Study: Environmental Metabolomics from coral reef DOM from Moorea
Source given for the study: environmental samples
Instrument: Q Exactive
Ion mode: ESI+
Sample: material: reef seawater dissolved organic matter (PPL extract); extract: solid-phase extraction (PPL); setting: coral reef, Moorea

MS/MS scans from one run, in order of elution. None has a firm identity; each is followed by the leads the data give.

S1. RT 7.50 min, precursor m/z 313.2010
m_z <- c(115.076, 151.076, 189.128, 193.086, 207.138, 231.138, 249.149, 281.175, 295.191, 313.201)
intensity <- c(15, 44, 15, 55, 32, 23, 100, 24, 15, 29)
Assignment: C17H29O5+; most likely C17H28O5 as [M+H]+. No structure assigned. Confidence 0.83.
Peak formulas, by exact mass: 115.076 = C6H11O2+; 151.076 = C9H11O2+; 207.138 = C13H19O2+; 231.138 = C15H19O2+; 249.149 = C15H21O3+; 281.175 = C16H25O4+; 295.191 = C17H27O4+; 313.201 = C17H29O5+ precursor
Ranked candidates for C17H28O5 [M+H]+: Arteether, CCOC1OC2OC3(C)CCC4C(C)CCC(C1C)C24OO3, p=11%; methyl 9-(2-methoxy-3,4-dimethyl-5-oxofuran-2-yl)nonanoate, COC(=O)CCCCCCCCC1(OC)OC(=O)C(C)=C1C, p=10%; not listed, p=79%

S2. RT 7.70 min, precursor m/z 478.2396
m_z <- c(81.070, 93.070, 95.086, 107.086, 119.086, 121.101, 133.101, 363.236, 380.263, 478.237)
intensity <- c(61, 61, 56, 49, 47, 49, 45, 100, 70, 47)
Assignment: Losses from the precursor: H3PO4 to 380.263. Low-mass fragments fit 133.101 C10H13+, 121.101 C9H13+, 119.086 C9H11+, 107.086 C8H11+, 95.086 C7H11+, 93.070 C7H9+, 81.070 C6H9+.

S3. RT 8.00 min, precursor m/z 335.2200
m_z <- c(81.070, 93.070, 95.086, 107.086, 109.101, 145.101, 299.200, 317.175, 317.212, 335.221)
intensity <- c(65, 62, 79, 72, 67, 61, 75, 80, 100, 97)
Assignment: Best ion formula, uncertain: C18H32NaO4+. The call may need more than this one scan. Confidence 0.62.
Peak formulas, by exact mass: 81.070 = C6H9+; 93.070 = C7H9+; 95.086 = C7H11+; 107.086 = C8H11+; 109.101 = C8H13+; 145.101 = C11H13+; 335.221 = C18H32NaO4+ precursor

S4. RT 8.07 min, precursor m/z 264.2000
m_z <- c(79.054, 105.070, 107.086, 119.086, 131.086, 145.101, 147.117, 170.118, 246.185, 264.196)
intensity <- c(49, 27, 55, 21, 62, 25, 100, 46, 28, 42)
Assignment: Unknown.

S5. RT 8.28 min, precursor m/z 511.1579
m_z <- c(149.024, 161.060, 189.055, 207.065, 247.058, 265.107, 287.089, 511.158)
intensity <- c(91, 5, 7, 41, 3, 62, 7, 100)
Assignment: [M+Na]+ of C25H28O10; a weak lead is CC(O)COC(=O)c1ccc(C(=O)OCC(C)OC(=O)c2ccc(C(=O)OCC(C)O)cc2)cc1 or something close to it. Confidence 0.50.
Peak formulas, by exact mass: 149.024 = C8H5O3+; 161.060 = C10H9O2+; 189.055 = C11H9O3+; 207.065 = C11H11O4+; 265.107 = C14H17O5+; 287.089 = C14H16NaO5+; 511.158 = C25H28NaO10+ precursor
Ranked candidates for C25H28O10 [M+Na]+: CC(O)COC(=O)c1ccc(C(=O)OCC(C)OC(=O)c2ccc(C(=O)OCC(C)O)cc2)cc1, p=25%; CC(O)COC(=O)c1ccccc1C(=O)OCC(C)OC(=O)c1ccccc1C(=O)OCC(C)O (in silico), p=6%; not listed, p=69%

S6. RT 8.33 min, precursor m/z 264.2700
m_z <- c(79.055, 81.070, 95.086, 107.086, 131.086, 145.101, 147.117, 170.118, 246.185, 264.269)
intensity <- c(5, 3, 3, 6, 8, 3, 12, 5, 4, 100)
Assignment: Reads as siloxane background ion. This scan alone may not settle the call. Confidence 0.93.

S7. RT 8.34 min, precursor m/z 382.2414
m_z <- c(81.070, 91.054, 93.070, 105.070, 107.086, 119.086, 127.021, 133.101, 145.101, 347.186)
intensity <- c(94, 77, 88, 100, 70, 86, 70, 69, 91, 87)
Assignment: Best ion formula, uncertain: C21H36NO3S+. Confidence 0.52.
Peak formulas, by exact mass: 81.070 = C6H9+; 91.054 = C7H7+; 93.070 = C7H9+; 105.070 = C8H9+; 107.086 = C8H11+; 119.086 = C9H11+; 127.021 = C6H7OS+; 133.101 = C10H13+; 145.101 = C11H13+

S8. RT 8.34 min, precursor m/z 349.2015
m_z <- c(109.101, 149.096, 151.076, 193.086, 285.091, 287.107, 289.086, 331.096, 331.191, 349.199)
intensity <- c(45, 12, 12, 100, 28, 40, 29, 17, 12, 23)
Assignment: C20H29O5+; most likely C20H28O5 as [M+H]+. No structure assigned. Confidence 0.82.
Peak formulas, by exact mass: 109.101 = C8H13+; 149.096 = C10H13O+; 151.076 = C9H11O2+; 193.086 = C11H13O3+; 331.191 = C20H27O4+; 349.199 = C20H29O5+ precursor

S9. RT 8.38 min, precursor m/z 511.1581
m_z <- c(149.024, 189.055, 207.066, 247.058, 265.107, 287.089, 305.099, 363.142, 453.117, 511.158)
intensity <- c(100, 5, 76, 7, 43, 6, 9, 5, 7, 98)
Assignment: [M+Na]+ of C25H28O10; a weak lead is CC(O)COC(=O)c1ccc(C(=O)OCC(C)OC(=O)c2ccc(C(=O)OCC(C)O)cc2)cc1 or something close to it. Confidence 0.50.
Peak formulas, by exact mass: 149.024 = C8H5O3+; 189.055 = C11H9O3+; 207.066 = C11H11O4+; 247.058 = C11H12NaO5+; 265.107 = C14H17O5+; 287.089 = C14H16NaO5+; 305.099 = C14H18NaO6+; 363.142 = C17H24NaO7+; 453.117 = C22H22NaO9+; 511.158 = C25H28NaO10+ precursor
Ranked candidates for C25H28O10 [M+Na]+: CC(O)COC(=O)c1ccc(C(=O)OCC(C)OC(=O)c2ccc(C(=O)OCC(C)O)cc2)cc1, p=25%; CC(O)COC(=O)c1ccccc1C(=O)OCC(C)OC(=O)c1ccccc1C(=O)OCC(C)O (in silico), p=6%; not listed, p=69%

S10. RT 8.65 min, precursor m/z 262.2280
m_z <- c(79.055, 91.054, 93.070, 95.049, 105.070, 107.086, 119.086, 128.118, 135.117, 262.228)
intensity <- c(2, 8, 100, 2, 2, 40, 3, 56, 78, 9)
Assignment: C16H28N3+; most likely C16H27N3 as [M+H]+. No structure assigned. Confidence 0.87.
Peak formulas, by exact mass: 91.054 = C7H7+; 93.070 = C7H9+; 107.086 = C8H11+; 128.118 = C6H14N3+; 135.117 = C10H15+; 262.228 = C16H28N3+ precursor

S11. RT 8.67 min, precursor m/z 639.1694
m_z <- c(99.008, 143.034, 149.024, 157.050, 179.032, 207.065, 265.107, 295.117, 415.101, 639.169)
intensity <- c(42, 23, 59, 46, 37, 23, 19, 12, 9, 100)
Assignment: Low-mass fragments fit 157.050 C7H9O4+, 143.034 C6H7O4+, 99.008 C4H3O3+. Ranked ion formulas (unconfirmed): C30H32NaO14+, score 0.45.

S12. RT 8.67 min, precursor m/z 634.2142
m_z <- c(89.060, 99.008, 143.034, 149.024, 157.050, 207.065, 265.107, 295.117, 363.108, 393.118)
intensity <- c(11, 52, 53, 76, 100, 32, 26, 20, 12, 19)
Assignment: Ranked ion formulas (unconfirmed): C30H36NO14+, score 0.84. Under C30H36NO14+: fragments: 393.118 C19H21O9+, 363.108 C18H19O8+, 295.117 C15H19O6+, 265.107 C14H17O5+, 207.065 C11H11O4+, 157.050 C7H9O4+, 149.024 C8H5O3+, 143.034 C6H7O4+, 99.008 C4H3O3+, 89.060 C4H9O2+.

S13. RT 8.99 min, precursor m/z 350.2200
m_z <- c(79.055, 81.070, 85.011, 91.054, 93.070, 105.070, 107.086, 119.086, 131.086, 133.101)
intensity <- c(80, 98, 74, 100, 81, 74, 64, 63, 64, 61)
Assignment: Low-mass fragments fit 133.101 C10H13+, 131.086 C10H11+, 119.086 C9H11+, 107.086 C8H11+, 105.070 C8H9+, 93.070 C7H9+, 91.054 C7H7+, 81.070 C6H9+, 79.055 C6H7+.

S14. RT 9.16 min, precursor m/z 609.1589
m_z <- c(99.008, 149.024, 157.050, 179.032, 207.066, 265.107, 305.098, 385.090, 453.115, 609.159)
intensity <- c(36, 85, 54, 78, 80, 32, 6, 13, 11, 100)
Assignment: C29H30NaO13+; most likely C29H30O13 as [M+Na]+. No structure assigned. Another ion of the same compound would help confirm this. Confidence 0.88.
Peak formulas, by exact mass: 99.008 = C4H3O3+; 149.024 = C8H5O3+; 157.050 = C7H9O4+; 179.032 = C7H8NaO4+; 207.066 = C11H11O4+; 265.107 = C14H17O5+; 385.090 = C18H18NaO8+; 453.115 = C22H22NaO9+; 609.159 = C29H30NaO13+ precursor

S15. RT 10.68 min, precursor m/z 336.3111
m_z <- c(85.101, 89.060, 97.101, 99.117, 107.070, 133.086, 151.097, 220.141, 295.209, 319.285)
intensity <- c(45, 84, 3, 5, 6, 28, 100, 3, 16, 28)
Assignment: Likely Triethylene Glycol Monododecyl Ether, CCCCCCCCCCCCOCCOCCOCCO or a close isomer (C18H38O4, [M+NH4]+). Class: Organooxygen compounds. Confidence 0.72.
Peak formulas, by exact mass: 85.101 = C6H13+; 99.117 = C7H15+; 107.070 = C4H11O3+; 151.097 = C6H15O4+; 319.285 = C18H39O4+
Ranked candidates for C18H38O4 [M+NH4]+: Triethylene Glycol Monododecyl Ether, CCCCCCCCCCCCOCCOCCOCCO, p=72%; 2-[2-[2-(10-methylundecoxy)ethoxy]ethoxy]ethanol, CC(C)CCCCCCCCCOCCOCCOCCO, p=6%; 2-[2-[2-(3-methylundecoxy)ethoxy]ethoxy]ethanol, CCCCCCCCC(C)CCOCCOCCOCCO, p=5%; 2-[2-[2-(9-methylundecoxy)ethoxy]ethoxy]ethanol, CCC(C)CCCCCCCCOCCOCCOCCO, p=4%; 2-[2-[2-(5-methylundecoxy)ethoxy]ethoxy]ethanol, CCCCCCC(C)CCCCOCCOCCOCCO, p=3%; not listed, p=10%

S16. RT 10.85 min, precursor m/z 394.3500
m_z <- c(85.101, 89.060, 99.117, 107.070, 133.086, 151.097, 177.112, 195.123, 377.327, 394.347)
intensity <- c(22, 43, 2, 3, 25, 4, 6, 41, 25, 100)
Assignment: Low-mass fragments fit 151.097 C6H15O4+, 133.086 C6H13O3+, 107.070 C4H11O3+, 89.060 C4H9O2+, 85.101 C6H13+.

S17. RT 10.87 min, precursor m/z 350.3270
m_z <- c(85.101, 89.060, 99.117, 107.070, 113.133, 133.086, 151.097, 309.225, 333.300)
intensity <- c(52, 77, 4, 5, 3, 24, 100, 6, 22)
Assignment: [M+NH4]+ of C19H40O4; a weak lead is 2-[2-(2-tridecoxyethoxy)ethoxy]ethanol, CCCCCCCCCCCCCOCCOCCOCCO or something close to it. Confidence 0.57.
Peak formulas, by exact mass: 85.101 = C6H13+; 99.117 = C7H15+; 107.070 = C4H11O3+; 151.097 = C6H15O4+; 333.300 = C19H41O4+
Ranked candidates for C19H40O4 [M+NH4]+: 2-[2-(2-tridecoxyethoxy)ethoxy]ethanol, CCCCCCCCCCCCCOCCOCCOCCO, p=57%; not listed, p=43%

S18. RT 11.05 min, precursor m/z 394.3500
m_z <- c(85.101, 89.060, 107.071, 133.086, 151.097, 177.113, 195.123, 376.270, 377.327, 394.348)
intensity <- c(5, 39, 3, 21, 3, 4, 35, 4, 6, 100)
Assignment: Low-mass fragments fit 151.097 C6H15O4+, 133.086 C6H13O3+, 107.071 C4H11O3+, 89.060 C4H9O2+, 85.101 C6H13+.

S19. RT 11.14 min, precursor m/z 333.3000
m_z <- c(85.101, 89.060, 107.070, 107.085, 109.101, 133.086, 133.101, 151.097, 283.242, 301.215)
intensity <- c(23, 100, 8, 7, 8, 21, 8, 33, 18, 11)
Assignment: [M+H]+ of C19H40O4; a weak lead is 2-[2-(2-tridecoxyethoxy)ethoxy]ethanol, CCCCCCCCCCCCCOCCOCCOCCO or something close to it. Confidence 0.51.
Peak formulas, by exact mass: 85.101 = C6H13+; 107.070 = C4H11O3+; 107.085 = C8H11+; 109.101 = C8H13+; 133.101 = C10H13+; 151.097 = C6H15O4+
Ranked candidates for C19H40O4 [M+H]+: 2-[2-(2-tridecoxyethoxy)ethoxy]ethanol, CCCCCCCCCCCCCOCCOCCOCCO, p=18%; not listed, p=82%

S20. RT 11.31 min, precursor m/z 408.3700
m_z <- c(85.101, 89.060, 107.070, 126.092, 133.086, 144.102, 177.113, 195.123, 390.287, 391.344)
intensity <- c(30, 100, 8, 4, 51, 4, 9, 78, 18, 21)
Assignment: Losses from the precursor: NH3 to 391.344. Low-mass fragments fit 133.086 C6H13O3+, 107.070 C4H11O3+, 89.060 C4H9O2+, 85.101 C6H13+.

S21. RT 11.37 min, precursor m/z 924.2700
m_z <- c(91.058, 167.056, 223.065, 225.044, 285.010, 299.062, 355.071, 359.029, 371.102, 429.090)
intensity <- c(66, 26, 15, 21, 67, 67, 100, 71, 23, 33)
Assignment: Reads as siloxane background ion. Confidence 0.95.

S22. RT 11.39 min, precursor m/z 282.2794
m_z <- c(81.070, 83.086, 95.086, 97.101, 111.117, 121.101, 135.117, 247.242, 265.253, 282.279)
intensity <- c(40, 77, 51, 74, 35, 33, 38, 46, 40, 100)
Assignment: A weak lead: FA 18:1 amide, C18H35NO, [M+H]+. Confidence 0.52.
Peak formulas, by exact mass: 81.070 = C6H9+; 83.086 = C6H11+; 95.086 = C7H11+; 97.101 = C7H13+; 111.117 = C8H15+; 121.101 = C9H13+; 135.117 = C10H15+; 247.242 = C18H31+; 265.253 = C18H33O+; 282.279 = C18H36NO+ precursor

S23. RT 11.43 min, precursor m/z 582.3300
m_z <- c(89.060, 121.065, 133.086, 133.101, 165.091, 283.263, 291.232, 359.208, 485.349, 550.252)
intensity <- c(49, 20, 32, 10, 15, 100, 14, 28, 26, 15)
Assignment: Low-mass fragments fit 165.091 C10H13O2+, 133.101 C10H13+, 133.086 C6H13O3+, 121.065 C8H9O+, 89.060 C4H9O2+. Ranked ion formulas (unconfirmed): C27H52NO10S+, score 0.09.

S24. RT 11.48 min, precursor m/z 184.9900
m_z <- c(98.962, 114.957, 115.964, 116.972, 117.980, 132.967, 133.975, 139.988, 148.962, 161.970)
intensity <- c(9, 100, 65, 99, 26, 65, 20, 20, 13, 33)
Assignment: Reads as inorganic or metal-containing ion. Confidence 0.80.

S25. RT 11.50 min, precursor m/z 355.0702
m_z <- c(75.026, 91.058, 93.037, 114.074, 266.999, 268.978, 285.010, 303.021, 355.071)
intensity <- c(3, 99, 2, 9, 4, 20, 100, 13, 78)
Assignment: Reads as siloxane background ion. Confidence 0.95.

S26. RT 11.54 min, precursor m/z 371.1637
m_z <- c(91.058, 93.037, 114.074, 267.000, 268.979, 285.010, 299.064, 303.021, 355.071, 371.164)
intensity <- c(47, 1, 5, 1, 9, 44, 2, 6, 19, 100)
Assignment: Reads as siloxane background ion. Confidence 0.95.

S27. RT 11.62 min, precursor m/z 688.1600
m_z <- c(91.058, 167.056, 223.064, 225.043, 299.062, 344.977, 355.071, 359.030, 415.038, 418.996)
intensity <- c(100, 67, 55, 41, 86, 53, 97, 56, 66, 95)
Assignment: Reads as siloxane background ion. Confidence 0.95.

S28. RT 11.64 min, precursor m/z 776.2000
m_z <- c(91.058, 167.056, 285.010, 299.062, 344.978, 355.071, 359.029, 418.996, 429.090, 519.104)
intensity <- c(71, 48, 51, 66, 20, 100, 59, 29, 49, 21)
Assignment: Reads as siloxane background ion. Confidence 0.95.

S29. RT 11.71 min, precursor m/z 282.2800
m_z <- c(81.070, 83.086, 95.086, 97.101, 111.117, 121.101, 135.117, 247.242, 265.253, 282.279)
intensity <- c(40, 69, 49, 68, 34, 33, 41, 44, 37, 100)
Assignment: A weak lead: FA 18:1 amide, C18H35NO, [M+H]+. Confidence 0.52.
Peak formulas, by exact mass: 81.070 = C6H9+; 83.086 = C6H11+; 95.086 = C7H11+; 97.101 = C7H13+; 111.117 = C8H15+; 121.101 = C9H13+; 135.117 = C10H15+; 247.242 = C18H31+; 265.253 = C18H33O+; 282.279 = C18H36NO+ precursor

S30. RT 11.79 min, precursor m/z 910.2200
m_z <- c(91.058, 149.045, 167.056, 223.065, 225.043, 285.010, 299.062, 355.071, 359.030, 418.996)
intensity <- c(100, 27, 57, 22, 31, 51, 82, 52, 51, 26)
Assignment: Reads as siloxane background ion. Confidence 0.95.

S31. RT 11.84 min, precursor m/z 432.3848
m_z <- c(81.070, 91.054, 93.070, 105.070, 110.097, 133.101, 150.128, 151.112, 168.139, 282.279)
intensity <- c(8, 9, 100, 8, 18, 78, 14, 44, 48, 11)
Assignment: C28H50NO2+; most likely C28H49NO2 as [M+H]+. No structure assigned. Confidence 0.77.
Peak formulas, by exact mass: 81.070 = C6H9+; 91.054 = C7H7+; 93.070 = C7H9+; 105.070 = C8H9+; 110.097 = C7H12N+; 133.101 = C10H13+; 150.128 = C10H16N+; 151.112 = C10H15O+; 168.139 = C10H18NO+; 282.279 = C18H36NO+

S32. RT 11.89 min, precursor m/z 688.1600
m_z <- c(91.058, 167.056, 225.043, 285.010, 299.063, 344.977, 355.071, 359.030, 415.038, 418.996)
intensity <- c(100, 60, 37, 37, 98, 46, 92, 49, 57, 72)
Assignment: Reads as siloxane background ion. Confidence 0.95.

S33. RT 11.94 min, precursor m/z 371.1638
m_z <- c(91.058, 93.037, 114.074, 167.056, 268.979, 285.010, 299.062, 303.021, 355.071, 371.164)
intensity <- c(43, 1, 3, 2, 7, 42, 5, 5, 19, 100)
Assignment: Reads as siloxane background ion. Confidence 0.95.

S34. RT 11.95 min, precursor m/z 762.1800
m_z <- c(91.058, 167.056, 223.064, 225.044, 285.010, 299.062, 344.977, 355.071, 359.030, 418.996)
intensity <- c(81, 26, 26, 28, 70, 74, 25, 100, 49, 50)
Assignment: Reads as siloxane background ion. Confidence 0.95.
